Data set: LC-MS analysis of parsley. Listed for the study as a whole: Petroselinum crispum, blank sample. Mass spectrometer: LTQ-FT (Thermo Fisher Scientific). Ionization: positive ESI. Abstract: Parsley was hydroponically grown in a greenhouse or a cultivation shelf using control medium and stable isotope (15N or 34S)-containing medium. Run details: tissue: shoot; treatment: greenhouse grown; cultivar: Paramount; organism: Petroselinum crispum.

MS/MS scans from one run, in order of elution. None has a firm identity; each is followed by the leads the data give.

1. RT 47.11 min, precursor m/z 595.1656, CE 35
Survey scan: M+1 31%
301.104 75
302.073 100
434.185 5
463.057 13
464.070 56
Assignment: The ion is C27H31O15+. A better scan would help confirm this.

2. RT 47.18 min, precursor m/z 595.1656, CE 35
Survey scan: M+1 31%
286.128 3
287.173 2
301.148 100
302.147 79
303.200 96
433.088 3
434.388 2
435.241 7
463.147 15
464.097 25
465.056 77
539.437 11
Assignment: The ion is C27H31O15+. A better scan would help confirm this. Some main peaks are unassigned, so the spectrum may be mixed.

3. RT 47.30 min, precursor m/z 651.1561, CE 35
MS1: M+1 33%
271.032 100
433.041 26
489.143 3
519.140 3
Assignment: Ion formula probably C29H31O17+. A better scan would help confirm this. Some main peaks are unassigned, so the spectrum may be mixed.

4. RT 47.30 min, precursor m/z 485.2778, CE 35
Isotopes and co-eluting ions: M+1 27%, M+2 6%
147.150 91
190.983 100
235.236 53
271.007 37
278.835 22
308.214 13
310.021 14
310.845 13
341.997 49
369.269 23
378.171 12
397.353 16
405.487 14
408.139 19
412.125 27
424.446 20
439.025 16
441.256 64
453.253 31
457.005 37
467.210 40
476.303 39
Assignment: Losses from the precursor: CH4O to 453.253. No formula scored well. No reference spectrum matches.

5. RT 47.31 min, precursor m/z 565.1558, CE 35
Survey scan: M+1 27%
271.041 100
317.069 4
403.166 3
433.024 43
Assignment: Ion formula probably C26H29O14+. A better scan would help confirm this.

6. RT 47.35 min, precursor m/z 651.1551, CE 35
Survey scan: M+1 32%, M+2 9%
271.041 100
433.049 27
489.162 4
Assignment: Ion formula probably C29H31O17+. A better scan would help confirm this.

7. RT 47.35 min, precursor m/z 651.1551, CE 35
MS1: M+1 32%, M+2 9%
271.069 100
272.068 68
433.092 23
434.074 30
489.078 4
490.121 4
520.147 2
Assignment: Ion formula probably C29H31O17+. A better scan would help confirm this. Some main peaks are unassigned, so the spectrum may be mixed.

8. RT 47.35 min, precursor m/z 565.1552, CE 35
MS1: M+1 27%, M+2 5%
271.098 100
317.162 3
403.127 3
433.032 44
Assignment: The ion is C26H29O14+.

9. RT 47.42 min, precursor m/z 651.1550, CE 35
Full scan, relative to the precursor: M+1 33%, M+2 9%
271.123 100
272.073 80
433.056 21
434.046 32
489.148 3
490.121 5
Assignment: Ion formula probably C29H31O17+. A better scan would help confirm this. Some main peaks are unassigned, so the spectrum may be mixed.

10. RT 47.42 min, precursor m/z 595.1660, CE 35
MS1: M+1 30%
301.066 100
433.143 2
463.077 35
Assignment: The ion is C27H31O15+.

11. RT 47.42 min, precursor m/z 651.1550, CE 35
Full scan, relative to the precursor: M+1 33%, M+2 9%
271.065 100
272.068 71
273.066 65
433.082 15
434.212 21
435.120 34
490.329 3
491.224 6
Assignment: Ion formula probably C29H31O17+. A better scan would help confirm this. Estimated probability 0.70.
Annotated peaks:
- 271.065 = C8H15O10+
- 272.068 = C15H12O5+•
- 433.082 = C13H21O16+

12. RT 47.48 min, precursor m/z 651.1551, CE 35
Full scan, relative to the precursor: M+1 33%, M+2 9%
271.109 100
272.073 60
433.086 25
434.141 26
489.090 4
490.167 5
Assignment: Ion formula probably C29H31O17+. A better scan would help confirm this.

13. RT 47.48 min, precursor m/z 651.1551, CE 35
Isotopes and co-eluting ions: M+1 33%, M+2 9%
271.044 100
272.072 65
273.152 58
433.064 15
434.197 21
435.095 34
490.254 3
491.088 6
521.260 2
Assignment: Ion formula probably C29H31O17+. A better scan would help confirm this.

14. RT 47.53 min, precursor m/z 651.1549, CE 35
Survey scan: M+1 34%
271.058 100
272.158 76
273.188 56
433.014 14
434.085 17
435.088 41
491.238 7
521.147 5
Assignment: Ion formula probably C29H31O17+. A better scan would help confirm this.

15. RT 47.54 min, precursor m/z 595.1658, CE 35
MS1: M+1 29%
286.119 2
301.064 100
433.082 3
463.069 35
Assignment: Ion formula probably C27H31O15+. A better scan would help confirm this. Estimated probability 0.89.

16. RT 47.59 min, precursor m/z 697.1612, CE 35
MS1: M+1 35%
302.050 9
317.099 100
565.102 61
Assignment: Tentative formulas, best first: C41H30O9P+, score 0.10. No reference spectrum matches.

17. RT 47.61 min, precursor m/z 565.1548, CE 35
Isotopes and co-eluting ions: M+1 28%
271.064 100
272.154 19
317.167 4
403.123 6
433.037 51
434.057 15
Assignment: Ion formula probably C26H29O14+. A better scan would help confirm this.

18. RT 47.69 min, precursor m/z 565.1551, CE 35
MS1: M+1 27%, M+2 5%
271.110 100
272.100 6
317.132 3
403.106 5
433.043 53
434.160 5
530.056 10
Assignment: Ion formula probably C26H29O14+. A better scan would help confirm this.

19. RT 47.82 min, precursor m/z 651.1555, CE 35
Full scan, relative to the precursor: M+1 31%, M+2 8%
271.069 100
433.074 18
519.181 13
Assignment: Ion formula probably C29H31O17+. A better scan would help confirm this. Some main peaks are unassigned, so the spectrum may be mixed.

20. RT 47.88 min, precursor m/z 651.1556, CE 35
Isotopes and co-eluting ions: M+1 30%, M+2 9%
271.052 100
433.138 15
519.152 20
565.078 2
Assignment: Ion formula probably C29H31O17+. A better scan would help confirm this.

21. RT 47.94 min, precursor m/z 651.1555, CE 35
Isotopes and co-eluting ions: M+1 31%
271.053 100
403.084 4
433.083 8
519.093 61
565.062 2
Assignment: Ion formula probably C29H31O17+. A better scan would help confirm this. Estimated probability 0.82.
Annotated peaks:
- 433.083 = C13H21O16+
- 519.093 = C27H19O11+ loss of C2H12O6
Candidates, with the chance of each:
- Apigenin 7-O-(6''-malonyl-apiosyl-glucoside), O=C(O)CC(=O)OCC1OC(OCC2OC(Oc3cc(O)c4c(=O)cc(-c5ccc(O)cc5)oc4c3)C(O)C(O)C2O)C(O)C1O as [M+H]+, p=0.13
- O=C(O)CC(=O)OCC1OC(Oc2cc3c(O)cc(O)cc3[o+]c2-c2ccc(O)cc2)C(OC2OCC(O)C(O)C2O)C(O)C1O as [M]+, p=0.05
- Malonylapiin, O=C(O)CC(=O)OCC1OC(Oc2cc(O)c3c(=O)cc(-c4ccc(O)cc4)oc3c2)C(OC2OCC(O)(CO)C2O)C(O)C1O as [M+H]+, p=0.05
- not listed, p=0.77

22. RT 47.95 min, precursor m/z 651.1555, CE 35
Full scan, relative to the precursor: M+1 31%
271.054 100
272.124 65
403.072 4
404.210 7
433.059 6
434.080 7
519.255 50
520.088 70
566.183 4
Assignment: Ion formula probably C29H31O17+. A better scan would help confirm this.
